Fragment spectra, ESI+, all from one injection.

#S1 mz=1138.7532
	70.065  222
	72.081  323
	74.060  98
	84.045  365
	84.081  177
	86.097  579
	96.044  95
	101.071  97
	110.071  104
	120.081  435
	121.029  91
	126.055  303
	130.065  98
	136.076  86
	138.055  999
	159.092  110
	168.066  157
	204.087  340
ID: By mass alone: 168.066 C8H10NO3+, 159.092 C10H11N2+, 138.055 C7H8NO2+, 136.076 C8H10NO+, 130.065 C9H8N+, 126.055 C6H8NO2+, 120.081 C8H10N+, 110.071 C5H8N3+, 101.071 C4H9N2O+, 96.044 C5H6NO+, 86.097 C5H12N+, 84.081 C5H10N+, 84.045 C4H6NO+, 74.060 C3H8NO+, 72.081 C4H10N+, 70.065 C4H8N+. Possible markers: 120.081 (phenylalanine immonium), 86.097 (leucine or isoleucine immonium), 84.081 (lysine or pipecolate immonium). No confident formula. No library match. Retention 4.1 min.

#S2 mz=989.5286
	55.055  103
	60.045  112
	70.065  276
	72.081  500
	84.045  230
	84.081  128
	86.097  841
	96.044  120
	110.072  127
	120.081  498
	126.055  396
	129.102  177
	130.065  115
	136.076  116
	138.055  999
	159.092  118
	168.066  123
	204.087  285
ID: By mass alone: 168.066 C8H10NO3+, 159.092 C10H11N2+, 138.055 C7H8NO2+, 136.076 C8H10NO+, 130.065 C9H8N+, 129.102 C6H13N2O+, 126.055 C6H8NO2+, 120.081 C8H10N+, 110.072 C5H8N3+, 96.044 C5H6NO+, 86.097 C5H12N+, 84.081 C5H10N+, 84.045 C4H6NO+, 72.081 C4H10N+, 70.065 C4H8N+, 60.045 C2H6NO+, 55.055 C4H7+. Possible markers: 120.081 (phenylalanine immonium), 86.097 (leucine or isoleucine immonium), 84.045 (glutamate or glutamine fragment). No confident formula. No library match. Retention 4.1 min.

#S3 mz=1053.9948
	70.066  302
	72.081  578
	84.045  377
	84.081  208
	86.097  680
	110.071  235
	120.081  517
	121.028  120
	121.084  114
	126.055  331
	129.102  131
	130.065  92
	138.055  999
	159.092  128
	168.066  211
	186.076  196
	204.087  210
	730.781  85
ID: By mass alone: 168.066 C8H10NO3+, 159.092 C10H11N2+, 138.055 C7H8NO2+, 130.065 C9H8N+, 129.102 C6H13N2O+, 126.055 C6H8NO2+, 120.081 C8H10N+, 110.071 C5H8N3+, 86.097 C5H12N+, 84.081 C5H10N+, 84.045 C4H6NO+, 72.081 C4H10N+, 70.066 C4H8N+. Possible markers: 120.081 (phenylalanine immonium), 110.071 (histidine immonium), 86.097 (leucine or isoleucine immonium). No confident formula. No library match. Retention 4.2 min.

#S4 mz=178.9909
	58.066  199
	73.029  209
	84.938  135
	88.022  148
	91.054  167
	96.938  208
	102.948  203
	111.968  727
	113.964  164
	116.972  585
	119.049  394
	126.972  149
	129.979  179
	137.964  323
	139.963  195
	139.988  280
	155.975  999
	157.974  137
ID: Likely inorganic or metal-containing ion. Confidence 0.80. Retention 5.3 min.

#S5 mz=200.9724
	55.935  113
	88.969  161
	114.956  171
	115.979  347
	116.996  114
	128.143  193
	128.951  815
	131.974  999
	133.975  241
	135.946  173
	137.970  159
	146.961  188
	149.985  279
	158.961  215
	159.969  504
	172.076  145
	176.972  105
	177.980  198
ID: Likely inorganic or metal-containing ion. Confidence 0.80. Retention 5.6 min.

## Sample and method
Acquired on: Q Exactive
Study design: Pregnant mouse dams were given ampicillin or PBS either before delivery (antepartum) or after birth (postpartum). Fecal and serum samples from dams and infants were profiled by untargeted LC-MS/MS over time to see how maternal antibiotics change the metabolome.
Method: C18 positive mode DDA Q Exactive
Run type: blank
Dataset: Maternal Infant Mouse Antibiotics
Tags: antibiotics, milk
